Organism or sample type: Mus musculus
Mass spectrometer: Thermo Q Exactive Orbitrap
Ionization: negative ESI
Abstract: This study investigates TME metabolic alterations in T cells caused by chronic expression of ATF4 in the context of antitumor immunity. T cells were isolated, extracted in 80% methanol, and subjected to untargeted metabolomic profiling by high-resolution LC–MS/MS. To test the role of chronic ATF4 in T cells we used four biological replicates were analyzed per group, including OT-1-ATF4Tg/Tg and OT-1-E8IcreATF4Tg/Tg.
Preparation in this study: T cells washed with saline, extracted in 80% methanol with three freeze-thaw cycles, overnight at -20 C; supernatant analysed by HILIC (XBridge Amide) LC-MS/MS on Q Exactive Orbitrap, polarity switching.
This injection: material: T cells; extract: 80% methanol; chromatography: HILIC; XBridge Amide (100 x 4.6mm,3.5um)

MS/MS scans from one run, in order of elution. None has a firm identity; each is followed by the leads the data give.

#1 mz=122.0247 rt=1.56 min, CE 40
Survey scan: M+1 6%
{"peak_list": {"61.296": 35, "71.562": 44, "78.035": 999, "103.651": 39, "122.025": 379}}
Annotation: C6H4NO2-; most likely C6H5NO2 as [M-H]-. No structure assigned. A better scan would help confirm this.
Fragment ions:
  m/z 78.035 C5H4N- (CO2 lost)
  m/z 122.025 C6H4NO2- (precursor)
Candidates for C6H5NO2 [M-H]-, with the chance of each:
  nicotinic acid, O=C(O)c1cccnc1 0.32
  Isonicotinic acid, O=C(O)c1ccncc1 0.09
  other 0.59

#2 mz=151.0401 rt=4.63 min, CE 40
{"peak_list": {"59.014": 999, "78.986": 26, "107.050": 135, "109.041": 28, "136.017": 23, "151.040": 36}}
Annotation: C8H7O3-; most likely C8H8O3 as [M-H]-. No structure assigned. The spectrum may be mixed.
Fragment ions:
  m/z 59.014 C2H3O2- (C6H4O lost)
  m/z 107.050 C7H7O- (CO2 lost)
  m/z 151.040 C8H7O3- (precursor)
Candidates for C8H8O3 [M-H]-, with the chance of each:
  Mandelic acid, O=C(O)C(O)c1ccccc1 0.17
  Resorcinol monoacetate, CC(=O)Oc1cccc(O)c1 0.05
  2-oxo-3,3a,6,6a-tetrahydrocyclopenta[b]furan-4-carbaldehyde, O=CC1=CCC2OC(=O)CC12 0.03
  2-(7-oxabicyclo[4.1.0]hepta-2,4-dien-1-yl)acetic acid, O=C(O)CC12C=CC=CC1O2 0.03
  other 0.72

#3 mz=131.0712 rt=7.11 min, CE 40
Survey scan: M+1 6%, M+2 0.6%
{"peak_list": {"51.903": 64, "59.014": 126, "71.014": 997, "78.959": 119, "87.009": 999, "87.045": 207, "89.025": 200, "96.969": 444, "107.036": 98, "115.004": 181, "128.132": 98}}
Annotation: C6H11O3-; most likely C6H12O3 as [M-H]-. No structure assigned.
Fragment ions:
  m/z 59.014 C2H3O2- (C4H8O lost)
  m/z 71.014 C3H3O2- (C3H8O lost)
  m/z 87.009 C3H3O3- (C3H8 lost)
  m/z 87.045 C4H7O2- (C2H4O lost)
  m/z 89.025 C3H5O3- (C3H6 lost)
Candidates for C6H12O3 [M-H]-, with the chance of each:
  CCOC(=O)CC(C)O 0.17
  1-hydroxy-3-propoxyacetone, CCCOCC(=O)CO 0.06
  Isopropyl lactate, CC(C)OC(=O)C(C)O 0.05
  other 0.72

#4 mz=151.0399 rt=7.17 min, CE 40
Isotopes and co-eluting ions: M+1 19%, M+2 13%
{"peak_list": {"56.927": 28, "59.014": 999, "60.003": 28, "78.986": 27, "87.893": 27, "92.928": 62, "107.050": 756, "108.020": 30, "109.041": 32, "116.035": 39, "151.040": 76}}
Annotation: C8H7O3-; most likely C8H8O3 as [M-H]-. No structure assigned.
Fragment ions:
  m/z 59.014 C2H3O2- (C6H4O lost)
  m/z 107.050 C7H7O- (CO2 lost)
  m/z 151.040 C8H7O3- (precursor)
Candidates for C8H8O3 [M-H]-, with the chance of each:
  Mandelic acid, O=C(O)C(O)c1ccccc1 0.17
  Resorcinol monoacetate, CC(=O)Oc1cccc(O)c1 0.05
  2-oxo-3,3a,6,6a-tetrahydrocyclopenta[b]furan-4-carbaldehyde, O=CC1=CCC2OC(=O)CC12 0.03
  2-(7-oxabicyclo[4.1.0]hepta-2,4-dien-1-yl)acetic acid, O=C(O)CC12C=CC=CC1O2 0.03
  other 0.72

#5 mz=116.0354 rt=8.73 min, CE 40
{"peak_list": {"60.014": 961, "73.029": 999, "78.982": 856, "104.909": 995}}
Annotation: Ion formula probably C4H6NO3-. The spectrum may be mixed.

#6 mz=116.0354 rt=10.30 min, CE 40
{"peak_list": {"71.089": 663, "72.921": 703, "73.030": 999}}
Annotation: Ion formula probably C4H6NO3-. The spectrum may be mixed.

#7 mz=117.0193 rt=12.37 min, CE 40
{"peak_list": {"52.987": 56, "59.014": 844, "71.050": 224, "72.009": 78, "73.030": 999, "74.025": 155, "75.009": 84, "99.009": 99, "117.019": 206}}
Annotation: Tentatively Succinic acid, O=C(O)CCC(=O)O (C4H6O4, [M-H]-). The spectrum may be mixed.
Fragment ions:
  m/z 59.014 C2H3O2- (C2H2O2 lost)
  m/z 73.030 C3H5O2- (CO2 lost)
  m/z 75.009 C2H3O3- (C2H2O lost)
  m/z 99.009 C4H3O3- (H2O lost)
  m/z 117.019 C4H5O4- (precursor)
Candidates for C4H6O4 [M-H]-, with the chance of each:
  Succinic acid, O=C(O)CCC(=O)O 0.56
  other 0.44

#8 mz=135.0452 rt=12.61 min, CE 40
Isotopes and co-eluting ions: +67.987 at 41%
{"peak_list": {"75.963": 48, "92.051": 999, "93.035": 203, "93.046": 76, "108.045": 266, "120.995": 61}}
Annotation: Neutral losses: C2H2O to 93.035. By mass alone: 93.046 C5H5N2-, 93.035 C6H5O-. Formula: undetermined. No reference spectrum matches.

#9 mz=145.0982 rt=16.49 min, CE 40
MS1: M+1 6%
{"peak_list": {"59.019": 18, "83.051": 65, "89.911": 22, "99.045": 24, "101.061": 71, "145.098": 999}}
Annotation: C6H13N2O2-; most likely C6H14N2O2 as [M-H]-. No structure assigned.
Fragment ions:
  m/z 83.051 C5H7O- (CH6N2O lost)
  m/z 99.045 C5H7O2- (CH6N2 lost)
  m/z 101.061 C5H9O2- (CH4N2 lost)
  m/z 145.098 C6H13N2O2- (precursor)

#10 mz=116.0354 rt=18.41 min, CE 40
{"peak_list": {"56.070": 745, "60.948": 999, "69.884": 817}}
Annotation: Ion formula probably C4H6NO3-. The spectrum may be mixed.

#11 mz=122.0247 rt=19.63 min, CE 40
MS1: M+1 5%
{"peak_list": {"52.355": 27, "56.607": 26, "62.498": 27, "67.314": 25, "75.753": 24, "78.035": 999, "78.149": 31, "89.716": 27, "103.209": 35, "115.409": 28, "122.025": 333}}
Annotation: C6H4NO2-; most likely C6H5NO2 as [M-H]-. No structure assigned. A better scan would help confirm this.
Fragment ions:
  m/z 78.035 C5H4N- (CO2 lost)
  m/z 122.025 C6H4NO2- (precursor)
Candidates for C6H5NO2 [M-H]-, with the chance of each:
  nicotinic acid, O=C(O)c1cccnc1 0.32
  Isonicotinic acid, O=C(O)c1ccncc1 0.09
  other 0.59

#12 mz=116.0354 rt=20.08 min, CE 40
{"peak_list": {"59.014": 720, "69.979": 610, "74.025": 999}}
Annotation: C4H6NO3-; most likely C4H7NO3 as [M-H]-. No structure assigned. The spectrum may be mixed.
Fragment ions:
  m/z 59.014 C2H3O2- (C2H3NO lost)
  m/z 74.025 C2H4NO2- (C2H2O lost)

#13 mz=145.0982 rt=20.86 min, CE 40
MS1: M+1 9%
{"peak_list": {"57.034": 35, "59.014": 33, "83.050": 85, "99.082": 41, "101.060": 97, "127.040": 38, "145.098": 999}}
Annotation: C6H13N2O2-; most likely C6H14N2O2 as [M-H]-. No structure assigned.
Fragment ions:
  m/z 57.034 C3H5O- (C3H8N2O lost)
  m/z 59.014 C2H3O2- (C4H10N2 lost)
  m/z 83.050 C5H7O- (CH6N2O lost)
  m/z 101.060 C5H9O2- (CH4N2 lost)
  m/z 145.098 C6H13N2O2- (precursor)

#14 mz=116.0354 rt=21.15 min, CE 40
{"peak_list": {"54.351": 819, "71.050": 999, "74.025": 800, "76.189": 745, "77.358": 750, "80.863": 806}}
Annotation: The ion is C4H6NO3-. A better scan would help confirm this. The spectrum may be mixed.

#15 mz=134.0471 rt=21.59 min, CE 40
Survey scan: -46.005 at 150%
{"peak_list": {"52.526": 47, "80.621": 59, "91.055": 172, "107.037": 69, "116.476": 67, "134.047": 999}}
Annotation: The ion is C5H4N5-.

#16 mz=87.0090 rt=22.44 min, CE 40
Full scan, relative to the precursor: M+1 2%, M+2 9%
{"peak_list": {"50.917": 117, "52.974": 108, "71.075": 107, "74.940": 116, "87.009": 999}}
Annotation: Reads as inorganic or metal-containing ion.
